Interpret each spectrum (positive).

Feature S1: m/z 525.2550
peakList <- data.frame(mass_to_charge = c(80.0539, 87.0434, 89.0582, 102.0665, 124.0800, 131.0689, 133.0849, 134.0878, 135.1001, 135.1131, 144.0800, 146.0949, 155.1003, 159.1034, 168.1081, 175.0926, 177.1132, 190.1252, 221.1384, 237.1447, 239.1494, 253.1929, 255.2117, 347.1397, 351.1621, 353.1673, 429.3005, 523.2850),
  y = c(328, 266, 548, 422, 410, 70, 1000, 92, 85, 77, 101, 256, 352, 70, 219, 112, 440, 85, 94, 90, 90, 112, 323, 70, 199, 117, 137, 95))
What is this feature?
Fragments with one fitting formula: 144.0800 C10H10N+, 87.0434 C4H7O2+. Retention time: 4.7 min.

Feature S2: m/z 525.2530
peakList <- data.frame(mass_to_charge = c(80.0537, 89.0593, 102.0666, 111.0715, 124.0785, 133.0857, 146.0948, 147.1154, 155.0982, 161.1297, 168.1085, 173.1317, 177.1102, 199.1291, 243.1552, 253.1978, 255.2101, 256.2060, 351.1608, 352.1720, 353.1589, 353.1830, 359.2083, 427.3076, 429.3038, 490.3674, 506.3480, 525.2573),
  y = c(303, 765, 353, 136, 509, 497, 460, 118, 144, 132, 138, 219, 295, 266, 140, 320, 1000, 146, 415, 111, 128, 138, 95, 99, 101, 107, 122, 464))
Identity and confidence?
Fragments with one fitting formula: 173.1317 C13H17+, 89.0593 C4H9O2+. Retention time: 4.7 min.

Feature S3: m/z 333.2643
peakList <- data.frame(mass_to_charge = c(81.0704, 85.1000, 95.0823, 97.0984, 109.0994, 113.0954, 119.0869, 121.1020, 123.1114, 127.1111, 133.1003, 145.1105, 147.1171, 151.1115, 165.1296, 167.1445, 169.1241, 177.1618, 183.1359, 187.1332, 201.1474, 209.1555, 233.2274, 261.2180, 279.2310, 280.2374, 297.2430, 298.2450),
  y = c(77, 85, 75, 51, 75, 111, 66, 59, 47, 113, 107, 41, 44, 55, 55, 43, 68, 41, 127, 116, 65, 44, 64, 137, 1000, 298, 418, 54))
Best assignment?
Likely formula C18H36O5 ([M+H]+, ion C18H37O5+). A better scan would help confirm this. Retention time: 4.7 min.
Fragment ions: 81.0704 C6H9+; 85.1000 C6H13+; 113.0954 C7H13O+; 127.1111 C8H15O+; 147.1171 C11H15+; 151.1115 C10H15O+; 187.1332 C10H19O3+; 201.1474 C11H21O3+; 279.2310 C18H31O2+ (3 H2O lost)

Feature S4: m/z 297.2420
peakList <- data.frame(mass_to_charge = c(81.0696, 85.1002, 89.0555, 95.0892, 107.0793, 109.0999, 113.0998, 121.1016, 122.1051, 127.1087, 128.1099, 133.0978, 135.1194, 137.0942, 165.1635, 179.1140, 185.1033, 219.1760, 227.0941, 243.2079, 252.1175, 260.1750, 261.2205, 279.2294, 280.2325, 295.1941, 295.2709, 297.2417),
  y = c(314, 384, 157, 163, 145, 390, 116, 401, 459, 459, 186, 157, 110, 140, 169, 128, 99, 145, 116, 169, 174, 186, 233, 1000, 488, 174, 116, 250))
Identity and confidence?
Likely formula C18H32O3 ([M+H]+, ion C18H33O3+). Retention time: 4.7 min.

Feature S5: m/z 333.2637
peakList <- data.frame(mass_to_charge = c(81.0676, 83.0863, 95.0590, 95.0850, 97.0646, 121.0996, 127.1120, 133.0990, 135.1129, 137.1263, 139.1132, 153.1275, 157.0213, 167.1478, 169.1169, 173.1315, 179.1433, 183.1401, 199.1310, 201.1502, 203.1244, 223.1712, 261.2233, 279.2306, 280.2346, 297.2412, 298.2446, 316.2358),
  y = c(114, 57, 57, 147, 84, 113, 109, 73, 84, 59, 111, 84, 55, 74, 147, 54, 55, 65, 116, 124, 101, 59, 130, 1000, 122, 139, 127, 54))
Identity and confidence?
Likely formula C18H36O5 ([M+H]+, ion C18H37O5+). A better scan would help confirm this. Retention time: 4.8 min.
Fragment ions: 95.0850 C7H11+; 97.0646 C6H9O+; 127.1120 C8H15O+; 153.1275 C10H17O+; 173.1315 C13H17+; 179.1433 C12H19O+; 279.2306 C18H31O2+ (3 H2O lost); 297.2412 C18H33O3+ (2 H2O lost)

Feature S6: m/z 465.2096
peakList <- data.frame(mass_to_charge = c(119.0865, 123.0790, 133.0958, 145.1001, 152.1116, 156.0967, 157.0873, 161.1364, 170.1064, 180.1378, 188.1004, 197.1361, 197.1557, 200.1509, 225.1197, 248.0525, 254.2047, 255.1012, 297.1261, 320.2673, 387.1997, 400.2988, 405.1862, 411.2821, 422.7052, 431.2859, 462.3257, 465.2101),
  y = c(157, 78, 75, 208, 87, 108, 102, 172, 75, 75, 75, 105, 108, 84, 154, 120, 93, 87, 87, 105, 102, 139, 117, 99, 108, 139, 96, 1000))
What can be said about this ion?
Best ion formula, uncertain: C22H34NaO9+. A better scan would help confirm this. Retention time: 4.8 min.

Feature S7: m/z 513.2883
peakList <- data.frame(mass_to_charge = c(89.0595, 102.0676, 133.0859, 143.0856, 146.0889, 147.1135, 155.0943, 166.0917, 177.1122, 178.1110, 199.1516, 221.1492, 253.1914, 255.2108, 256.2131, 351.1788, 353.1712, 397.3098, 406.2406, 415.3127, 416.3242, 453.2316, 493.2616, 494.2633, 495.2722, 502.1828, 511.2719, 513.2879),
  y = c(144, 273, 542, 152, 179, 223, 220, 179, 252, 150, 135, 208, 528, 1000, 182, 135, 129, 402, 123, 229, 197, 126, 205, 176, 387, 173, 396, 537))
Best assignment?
Likely formula C27H44O7S ([M+H]+, ion C27H45O7S+). Retention time: 4.8 min.

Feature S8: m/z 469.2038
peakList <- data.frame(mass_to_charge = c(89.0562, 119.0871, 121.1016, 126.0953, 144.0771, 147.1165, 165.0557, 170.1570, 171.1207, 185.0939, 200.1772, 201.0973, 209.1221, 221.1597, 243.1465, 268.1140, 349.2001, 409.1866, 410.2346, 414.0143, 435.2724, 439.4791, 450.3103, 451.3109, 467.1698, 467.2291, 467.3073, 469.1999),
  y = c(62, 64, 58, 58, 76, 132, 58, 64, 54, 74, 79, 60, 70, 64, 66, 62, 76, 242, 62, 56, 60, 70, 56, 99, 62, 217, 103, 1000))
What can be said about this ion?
Best ion formula, uncertain: C21H34NaO10+. A better scan would help confirm this. Retention time: 4.8 min.

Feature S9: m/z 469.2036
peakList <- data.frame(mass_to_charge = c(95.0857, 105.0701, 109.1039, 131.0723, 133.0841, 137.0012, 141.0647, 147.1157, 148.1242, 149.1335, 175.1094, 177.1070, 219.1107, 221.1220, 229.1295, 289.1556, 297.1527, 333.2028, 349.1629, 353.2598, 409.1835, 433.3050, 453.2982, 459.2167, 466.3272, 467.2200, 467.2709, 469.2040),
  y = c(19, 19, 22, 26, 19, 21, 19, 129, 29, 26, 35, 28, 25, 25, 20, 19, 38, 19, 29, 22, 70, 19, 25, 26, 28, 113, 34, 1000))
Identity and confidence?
Best ion formula, uncertain: C21H34NaO10+. A better scan would help confirm this. Retention time: 4.8 min.

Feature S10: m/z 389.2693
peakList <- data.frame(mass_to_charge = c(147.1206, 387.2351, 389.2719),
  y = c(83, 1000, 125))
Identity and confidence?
The ion is C24H37O4+. A better scan would help confirm this. Much of the strong signal is not assigned to this ion. Retention time: 4.8 min.

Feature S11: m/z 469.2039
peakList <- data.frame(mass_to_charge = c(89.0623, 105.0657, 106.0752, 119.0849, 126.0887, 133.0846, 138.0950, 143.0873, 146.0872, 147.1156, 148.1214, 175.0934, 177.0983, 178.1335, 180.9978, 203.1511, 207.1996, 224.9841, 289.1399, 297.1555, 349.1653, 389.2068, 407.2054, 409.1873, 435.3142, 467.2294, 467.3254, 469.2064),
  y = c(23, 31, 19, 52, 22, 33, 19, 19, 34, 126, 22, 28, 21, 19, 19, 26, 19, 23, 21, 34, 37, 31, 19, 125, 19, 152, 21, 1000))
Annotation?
Precursor loses C6H12O6 to 289.1399. Fragments with one fitting formula: 119.0849 C9H11+, 105.0657 C3H9N2O2+. Retention time: 4.8 min.

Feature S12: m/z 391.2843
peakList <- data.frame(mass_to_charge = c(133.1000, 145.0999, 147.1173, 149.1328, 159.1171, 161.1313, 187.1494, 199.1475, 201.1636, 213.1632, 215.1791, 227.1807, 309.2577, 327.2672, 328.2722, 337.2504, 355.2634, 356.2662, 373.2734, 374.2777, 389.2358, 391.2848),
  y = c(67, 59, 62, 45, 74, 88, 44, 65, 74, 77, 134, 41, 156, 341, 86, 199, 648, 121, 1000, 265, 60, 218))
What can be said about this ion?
Tentatively 12-Ketolithocholic acid, CC(CCC(=O)O)C1CCC2C3CCC4CC(O)CCC4(C)C3CC(=O)C12C (C24H38O4, [M+H]+). Likely class: Steroids and steroid derivatives. Retention time: 4.9 min.
Possible structures for C24H38O4 [M+H]+ (probability): 12-Ketolithocholic acid, CC(CCC(=O)O)C1CCC2C3CCC4CC(O)CCC4(C)C3CC(=O)C12C 0.58; CC(CCC(=O)O)C1CCC2C3CCC4CCCCC4(C)C3C(=O)C(O)C12C 0.07; 3beta-Hydroxy-11-oxo-5beta-cholan-24-oic Acid, CC(CCC(=O)O)C1CCC2C3CCC4CC(O)CCC4(C)C3C(=O)CC12C 0.04; 3a,7k-chenodeoxy-cholic-acid, CC(CCC(=O)O)C1CCC2C3C(=O)CC4CC(O)CCC4(C)C3CCC12C 0.04; 7beta-Hydroxy-12-oxo-5beta-cholan-24-oic Acid, CC(CCC(=O)O)C1CCC2C3C(O)CC4CCCCC4(C)C3CC(=O)C12C 0.04; something else 0.23
Fragment ions: 145.0999 C11H13+; 149.1328 C11H17+; 159.1171 C12H15+; 161.1313 C12H17+; 199.1475 C15H19+; 201.1636 C15H21+; 213.1632 C16H21+; 215.1791 C16H23+; 327.2672 C23H35O+ (CH2O2 + H2O lost); 337.2504 C24H33O+ (3 H2O lost); 373.2734 C24H37O3+ (H2O lost); 391.2848 C24H39O4+ (precursor)

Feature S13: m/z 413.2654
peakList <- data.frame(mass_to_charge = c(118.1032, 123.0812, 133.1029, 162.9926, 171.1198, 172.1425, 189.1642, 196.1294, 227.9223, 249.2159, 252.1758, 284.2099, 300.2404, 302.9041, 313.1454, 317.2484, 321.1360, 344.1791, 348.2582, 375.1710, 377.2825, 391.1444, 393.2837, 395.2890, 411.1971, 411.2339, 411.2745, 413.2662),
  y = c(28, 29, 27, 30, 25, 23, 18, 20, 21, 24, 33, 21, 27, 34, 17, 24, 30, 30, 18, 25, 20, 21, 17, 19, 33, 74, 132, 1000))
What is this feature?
Best ion formula, uncertain: C24H38NaO4+. A better scan would help confirm this. Retention time: 4.9 min.

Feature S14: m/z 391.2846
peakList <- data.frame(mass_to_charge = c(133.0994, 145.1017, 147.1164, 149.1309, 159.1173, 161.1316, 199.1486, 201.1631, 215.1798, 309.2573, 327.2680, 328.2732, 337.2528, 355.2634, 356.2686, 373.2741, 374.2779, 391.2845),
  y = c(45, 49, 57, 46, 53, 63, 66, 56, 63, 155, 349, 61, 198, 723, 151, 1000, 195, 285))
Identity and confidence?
Tentatively 12-Ketolithocholic acid, CC(CCC(=O)O)C1CCC2C3CCC4CC(O)CCC4(C)C3CC(=O)C12C (C24H38O4, [M+H]+). Retention time: 4.9 min.

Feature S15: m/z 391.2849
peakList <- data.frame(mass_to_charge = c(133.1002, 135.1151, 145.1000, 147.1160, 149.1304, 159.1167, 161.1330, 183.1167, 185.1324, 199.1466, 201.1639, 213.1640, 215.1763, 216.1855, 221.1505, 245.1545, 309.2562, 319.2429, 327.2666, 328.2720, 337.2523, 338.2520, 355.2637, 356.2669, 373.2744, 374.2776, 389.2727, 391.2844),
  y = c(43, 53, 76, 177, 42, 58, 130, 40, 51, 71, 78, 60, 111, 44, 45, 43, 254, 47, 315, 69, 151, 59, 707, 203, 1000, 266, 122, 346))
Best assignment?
The ion is C24H39O4+. A better scan would help confirm this. Retention time: 4.9 min.

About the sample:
Organism: Homo sapiens
Mass spectrometer: maXis
Study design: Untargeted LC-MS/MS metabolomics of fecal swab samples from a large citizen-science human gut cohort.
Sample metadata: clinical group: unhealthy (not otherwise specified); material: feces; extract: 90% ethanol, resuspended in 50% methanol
Study: AmericanGut3K dataset
Tags: Fecal
Repository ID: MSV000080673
